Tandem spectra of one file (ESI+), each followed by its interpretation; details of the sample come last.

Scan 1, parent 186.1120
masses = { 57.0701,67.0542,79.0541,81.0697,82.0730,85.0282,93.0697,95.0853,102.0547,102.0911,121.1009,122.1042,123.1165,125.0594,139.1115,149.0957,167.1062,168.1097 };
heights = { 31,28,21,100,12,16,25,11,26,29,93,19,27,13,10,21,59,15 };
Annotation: Neutral losses: C5H7NO3 to 57.0701. Likely formula C9H15NO3 ([M+H]+, ion C9H16NO3+). This scan alone may not settle the call. RT = 177 s.
Structure candidates for C9H15NO3 [M+H]+, most likely first: CC(=O)CC(=O)NC(=O)CC(C)C (in silico) (6%); 2-methyl-N-(3-oxobutanoyl)butanamide, CCC(C)C(=O)NC(=O)CC(C)=O (5%); N-(3-oxobutanoyl)pentanamide, CCCCC(=O)NC(=O)CC(C)=O (4%); not listed (85%)

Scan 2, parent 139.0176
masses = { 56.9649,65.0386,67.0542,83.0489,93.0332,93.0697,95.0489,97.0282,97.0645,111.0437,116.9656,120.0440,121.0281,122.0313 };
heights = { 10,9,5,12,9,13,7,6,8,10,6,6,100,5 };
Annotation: Fragments with one fitting formula: 65.0386 C5H5+. RT = 218 s

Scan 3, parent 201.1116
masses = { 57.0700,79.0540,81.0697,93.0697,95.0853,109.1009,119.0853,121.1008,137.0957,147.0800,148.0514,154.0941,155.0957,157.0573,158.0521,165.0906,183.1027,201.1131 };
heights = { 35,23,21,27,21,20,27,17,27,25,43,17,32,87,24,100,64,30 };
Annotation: Neutral losses: 2 H2O to 165.0906, 3 H2O to 147.0800, CH2O2 + H2O to 137.0957. Likely formula C10H16O4 ([M+H]+, ion C10H17O4+). RT = 237 s

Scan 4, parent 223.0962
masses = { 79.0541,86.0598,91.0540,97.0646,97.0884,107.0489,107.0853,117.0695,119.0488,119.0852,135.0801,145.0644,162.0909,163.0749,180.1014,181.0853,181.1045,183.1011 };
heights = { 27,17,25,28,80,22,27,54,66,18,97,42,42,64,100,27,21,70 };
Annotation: Neutral losses: C2H2O to 181.0853, C2H4O2 to 163.0749, C5H8O4 to 91.0540. Fragments with one fitting formula: 135.0801 C9H11O+, 119.0852 C9H11+, 117.0695 C9H9+, 107.0853 C8H11+, 107.0489 C7H7O+, 97.0646 C6H9O+, 91.0540 C7H7+, 79.0541 C6H7+. RT = 199 s

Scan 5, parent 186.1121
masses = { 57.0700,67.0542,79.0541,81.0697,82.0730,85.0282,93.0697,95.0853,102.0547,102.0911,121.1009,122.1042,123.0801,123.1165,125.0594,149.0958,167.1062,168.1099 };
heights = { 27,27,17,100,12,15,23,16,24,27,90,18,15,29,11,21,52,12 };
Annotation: Neutral losses: C5H7NO3 to 57.0700. Likely formula C9H15NO3 ([M+H]+, ion C9H16NO3+). This scan alone may not settle the call. RT = 193 s.
Structure candidates for C9H15NO3 [M+H]+, most likely first: CC(=O)CC(=O)NC(=O)CC(C)C (in silico) (6%); 2-methyl-N-(3-oxobutanoyl)butanamide, CCC(C)C(=O)NC(=O)CC(C)=O (5%); N-(3-oxobutanoyl)pentanamide, CCCCC(=O)NC(=O)CC(C)=O (4%); not listed (85%)

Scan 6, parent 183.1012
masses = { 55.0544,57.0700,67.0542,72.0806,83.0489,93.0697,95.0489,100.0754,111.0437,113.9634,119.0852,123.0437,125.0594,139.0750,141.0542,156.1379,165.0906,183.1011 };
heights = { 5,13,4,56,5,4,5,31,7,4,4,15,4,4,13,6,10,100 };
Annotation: Neutral losses: H2O to 165.0906, C3H6 to 141.0542. The ion is C10H15O3+. RT = 221 s

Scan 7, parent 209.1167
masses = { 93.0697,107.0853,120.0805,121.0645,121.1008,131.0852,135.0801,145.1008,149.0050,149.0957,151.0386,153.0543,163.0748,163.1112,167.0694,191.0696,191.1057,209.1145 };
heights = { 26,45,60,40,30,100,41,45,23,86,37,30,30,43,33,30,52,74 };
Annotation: Neutral losses: H2O to 191.1057, CH2O2 to 163.1112, C2H4O2 to 149.0957, CH2O2 + H2O to 145.1008. Fragments with one fitting formula: 163.1112 C11H15O+, 153.0543 C8H9O3+, 149.0957 C10H13O+, 145.1008 C11H13+, 135.0801 C9H11O+, 131.0852 C10H11+, 121.0645 C8H9O+, 107.0853 C8H11+. RT = 179 s

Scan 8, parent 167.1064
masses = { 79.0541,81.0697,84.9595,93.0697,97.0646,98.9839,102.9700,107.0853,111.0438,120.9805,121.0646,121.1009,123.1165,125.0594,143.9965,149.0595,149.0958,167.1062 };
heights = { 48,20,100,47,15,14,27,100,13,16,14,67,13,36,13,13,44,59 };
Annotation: Neutral losses: H2O to 149.0958, C3H6 to 125.0594, CH2O2 to 121.1009, C2H4O2 to 107.0853. The ion is C10H15O2+. RT = 208 s

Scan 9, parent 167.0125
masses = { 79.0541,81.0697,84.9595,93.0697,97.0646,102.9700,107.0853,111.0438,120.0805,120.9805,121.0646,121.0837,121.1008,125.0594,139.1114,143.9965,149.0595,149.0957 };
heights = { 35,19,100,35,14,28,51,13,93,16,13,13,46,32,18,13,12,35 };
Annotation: Likely inorganic or metal-containing ion. This scan alone may not settle the call. RT = 230 s

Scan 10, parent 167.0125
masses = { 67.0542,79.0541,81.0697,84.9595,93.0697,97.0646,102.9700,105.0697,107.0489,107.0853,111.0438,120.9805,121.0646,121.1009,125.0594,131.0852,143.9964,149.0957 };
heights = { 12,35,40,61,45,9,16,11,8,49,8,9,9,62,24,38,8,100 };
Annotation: Likely inorganic or metal-containing ion. This scan alone may not settle the call. RT = 218 s

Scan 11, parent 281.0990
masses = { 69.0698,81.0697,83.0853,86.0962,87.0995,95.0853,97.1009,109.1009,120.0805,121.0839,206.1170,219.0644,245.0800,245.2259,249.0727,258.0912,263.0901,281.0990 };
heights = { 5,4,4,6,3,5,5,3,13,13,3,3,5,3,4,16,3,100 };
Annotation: Neutral losses: CH4O to 249.0727. Fragments with one fitting formula: 120.0805 C8H10N+, 109.1009 C8H13+, 97.1009 C7H13+, 95.0853 C7H11+, 86.0962 C5H12N+, 83.0853 C6H11+, 81.0697 C6H9+, 69.0698 C5H9+. RT = 180 s

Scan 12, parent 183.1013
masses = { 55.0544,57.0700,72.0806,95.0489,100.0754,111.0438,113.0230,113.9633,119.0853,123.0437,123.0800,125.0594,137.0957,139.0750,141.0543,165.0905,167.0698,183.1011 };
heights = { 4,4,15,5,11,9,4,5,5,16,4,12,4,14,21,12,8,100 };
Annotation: Neutral losses: H2O to 165.0905, C3H6 to 141.0543, CH2O2 to 137.0957, CH2O2 + H2O to 119.0853. Likely formula C10H14O3 ([M+H]+, ion C10H15O3+). RT = 231 s

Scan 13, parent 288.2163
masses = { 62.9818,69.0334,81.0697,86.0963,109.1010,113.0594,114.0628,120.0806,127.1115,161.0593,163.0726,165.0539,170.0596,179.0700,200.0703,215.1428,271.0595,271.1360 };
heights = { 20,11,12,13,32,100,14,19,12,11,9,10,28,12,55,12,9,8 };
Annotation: Peaks explained: 127.1115 C8H15O+, 113.0594 C6H9O2+, 109.1010 C8H13+, 81.0697 C6H9+. Likely formula C15H26O4 ([M+NH4]+, ion C15H30NO4+). RT = 232 s

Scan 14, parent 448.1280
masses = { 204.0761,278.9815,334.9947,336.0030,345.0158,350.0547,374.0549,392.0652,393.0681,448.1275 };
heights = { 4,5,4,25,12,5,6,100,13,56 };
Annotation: Likely metal adduct ion. RT = 254 s

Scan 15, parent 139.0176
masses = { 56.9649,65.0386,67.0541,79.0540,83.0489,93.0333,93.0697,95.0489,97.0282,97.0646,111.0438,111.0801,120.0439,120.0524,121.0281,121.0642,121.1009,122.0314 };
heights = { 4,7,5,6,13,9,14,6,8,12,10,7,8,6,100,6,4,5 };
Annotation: Likely calcium adduct ion: CaC4H7N2O+. This scan alone may not settle the call. RT = 243 s

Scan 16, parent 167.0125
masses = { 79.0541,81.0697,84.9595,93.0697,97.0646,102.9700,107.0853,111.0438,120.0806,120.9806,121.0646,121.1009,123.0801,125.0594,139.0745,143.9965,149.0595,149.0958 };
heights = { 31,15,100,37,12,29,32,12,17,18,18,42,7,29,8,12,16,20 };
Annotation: Likely calcium adduct ion: CaC5H7N2O2+. This scan alone may not settle the call. RT = 180 s

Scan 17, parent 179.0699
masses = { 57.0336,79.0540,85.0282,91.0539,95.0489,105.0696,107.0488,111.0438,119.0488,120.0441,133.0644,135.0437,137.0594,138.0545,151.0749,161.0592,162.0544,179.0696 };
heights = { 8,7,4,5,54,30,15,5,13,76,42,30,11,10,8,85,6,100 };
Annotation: Neutral losses: H2O to 161.0592, CH2O2 to 133.0644, C2H4O2 to 119.0488, C2H2O3 to 105.0696. Fragment formulas: 161.0592 C10H9O2+, 133.0644 C9H9O+, 105.0696 C8H9+, 95.0489 C6H7O+. Likely formula C10H10O3 ([M+H]+, ion C10H11O3+). RT = 187 s

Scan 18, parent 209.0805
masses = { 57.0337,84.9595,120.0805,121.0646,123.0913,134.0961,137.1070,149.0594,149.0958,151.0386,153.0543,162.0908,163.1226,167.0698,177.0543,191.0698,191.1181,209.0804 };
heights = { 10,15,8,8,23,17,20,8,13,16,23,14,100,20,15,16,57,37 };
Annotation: Neutral losses: H2O to 191.0698, CH4O to 177.0543, C2H2O to 167.0698. The ion is C11H13O4+. RT = 193 s

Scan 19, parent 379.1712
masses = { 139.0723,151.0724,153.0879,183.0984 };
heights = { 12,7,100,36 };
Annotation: Candidate ion formulas, none certain: C18H28NaO7+ (85% of fragment height). RT = 185 s

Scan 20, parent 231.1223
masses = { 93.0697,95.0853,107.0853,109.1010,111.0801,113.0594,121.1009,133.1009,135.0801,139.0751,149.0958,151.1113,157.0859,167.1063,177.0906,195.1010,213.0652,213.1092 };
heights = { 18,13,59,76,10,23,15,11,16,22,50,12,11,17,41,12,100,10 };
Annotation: Neutral losses: 2 H2O to 195.1010, 3 H2O to 177.0906, CH2O2 + H2O to 167.1063. Assigned ions: 149.0958 C10H13O+, 109.1010 C8H13+, 107.0853 C8H11+. Likely formula C11H18O5 ([M+H]+, ion C11H19O5+). RT = 188 s

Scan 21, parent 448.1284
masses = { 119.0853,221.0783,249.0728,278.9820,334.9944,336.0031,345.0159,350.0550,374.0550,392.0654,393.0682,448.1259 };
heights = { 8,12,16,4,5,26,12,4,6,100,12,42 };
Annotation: Likely metal adduct ion. RT = 241 s

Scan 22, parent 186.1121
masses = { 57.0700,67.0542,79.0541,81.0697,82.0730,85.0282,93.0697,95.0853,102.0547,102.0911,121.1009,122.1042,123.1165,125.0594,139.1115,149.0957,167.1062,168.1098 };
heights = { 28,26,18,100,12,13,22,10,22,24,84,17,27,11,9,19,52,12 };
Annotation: Neutral losses: C5H7NO3 to 57.0700. Likely formula C9H15NO3 ([M+H]+, ion C9H16NO3+). This scan alone may not settle the call. RT = 221 s.
Structure candidates for C9H15NO3 [M+H]+, most likely first: CC(=O)CC(=O)NC(=O)CC(C)C (in silico) (6%); 2-methyl-N-(3-oxobutanoyl)butanamide, CCC(C)C(=O)NC(=O)CC(C)=O (5%); N-(3-oxobutanoyl)pentanamide, CCCCC(=O)NC(=O)CC(C)=O (4%); not listed (85%)

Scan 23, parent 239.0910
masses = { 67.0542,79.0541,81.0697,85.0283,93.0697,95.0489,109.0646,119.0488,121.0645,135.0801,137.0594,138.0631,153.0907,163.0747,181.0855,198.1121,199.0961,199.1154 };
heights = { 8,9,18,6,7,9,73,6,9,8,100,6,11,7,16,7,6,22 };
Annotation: Neutral losses: C3H2O3 to 153.0907. Main product ions: 137.0594 C8H9O2+, 109.0646 C7H9O+. Tentative composition C12H15O5+. RT = 231 s

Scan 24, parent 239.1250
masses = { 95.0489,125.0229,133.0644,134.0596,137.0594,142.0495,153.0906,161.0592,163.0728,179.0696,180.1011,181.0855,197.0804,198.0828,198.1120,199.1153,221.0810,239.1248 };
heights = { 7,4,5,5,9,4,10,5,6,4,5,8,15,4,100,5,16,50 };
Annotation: Not annotated. RT = 203 s

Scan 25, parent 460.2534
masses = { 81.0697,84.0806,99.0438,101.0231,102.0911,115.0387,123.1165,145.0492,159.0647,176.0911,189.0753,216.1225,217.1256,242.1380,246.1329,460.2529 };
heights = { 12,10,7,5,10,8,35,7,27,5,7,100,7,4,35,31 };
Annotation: Tentative composition C22H38NO9+. RT = 178 s

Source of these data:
Sample origin: Alternaria
Mass spectrometer: Q Exactive
Time: 3 weeks
Material: fungal culture extract
Method: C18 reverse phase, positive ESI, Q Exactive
Extract: ethyl acetate
Dataset: Chemical and Genetic Fungal Diversity
